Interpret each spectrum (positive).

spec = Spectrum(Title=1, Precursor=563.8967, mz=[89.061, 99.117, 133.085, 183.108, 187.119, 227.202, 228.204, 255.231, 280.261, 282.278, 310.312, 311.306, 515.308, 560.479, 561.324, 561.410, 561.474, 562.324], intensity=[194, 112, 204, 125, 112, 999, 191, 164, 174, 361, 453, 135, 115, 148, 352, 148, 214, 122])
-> By mass alone: 99.117 C7H15+. Elutes at 520 s.

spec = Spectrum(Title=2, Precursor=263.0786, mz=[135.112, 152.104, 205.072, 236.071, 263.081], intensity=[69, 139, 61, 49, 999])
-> Best ion formula, uncertain: C11H16KN2O3+. Elutes at 536 s.

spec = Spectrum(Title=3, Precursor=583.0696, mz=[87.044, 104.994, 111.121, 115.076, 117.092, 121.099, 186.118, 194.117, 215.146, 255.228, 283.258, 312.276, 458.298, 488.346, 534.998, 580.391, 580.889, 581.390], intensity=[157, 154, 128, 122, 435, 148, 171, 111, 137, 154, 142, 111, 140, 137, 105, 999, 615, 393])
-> By mass alone: 115.076 C6H11O2+, 87.044 C4H7O2+. Elutes at 545 s.

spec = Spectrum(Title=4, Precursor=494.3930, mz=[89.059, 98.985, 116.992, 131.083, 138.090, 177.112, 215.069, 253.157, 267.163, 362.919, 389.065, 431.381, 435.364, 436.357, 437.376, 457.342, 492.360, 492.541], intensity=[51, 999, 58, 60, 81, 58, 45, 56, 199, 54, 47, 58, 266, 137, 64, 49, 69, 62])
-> Best ion formula, uncertain: C26H57NO5P+. A better scan would help confirm this. Elutes at 548 s.

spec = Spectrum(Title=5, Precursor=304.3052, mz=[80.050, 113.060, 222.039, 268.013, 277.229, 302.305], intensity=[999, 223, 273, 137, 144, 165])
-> By mass alone: 80.050 C5H6N+. Elutes at 551 s.

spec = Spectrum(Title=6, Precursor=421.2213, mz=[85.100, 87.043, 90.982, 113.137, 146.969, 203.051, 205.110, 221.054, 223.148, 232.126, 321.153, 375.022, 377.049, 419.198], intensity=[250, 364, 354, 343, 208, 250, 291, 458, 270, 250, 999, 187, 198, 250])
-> By mass alone: 87.043 C4H7O2+, 85.100 C6H13+. Elutes at 603 s.

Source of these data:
Sample origin: Homo sapiens
Instrument: maXis
Preparation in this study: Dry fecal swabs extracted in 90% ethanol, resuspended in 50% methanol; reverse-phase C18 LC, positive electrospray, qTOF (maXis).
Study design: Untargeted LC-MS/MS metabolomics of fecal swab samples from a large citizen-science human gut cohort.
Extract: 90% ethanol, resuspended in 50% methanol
Clinical group: healthy
Material: feces
Project: AmericanGut3K dataset
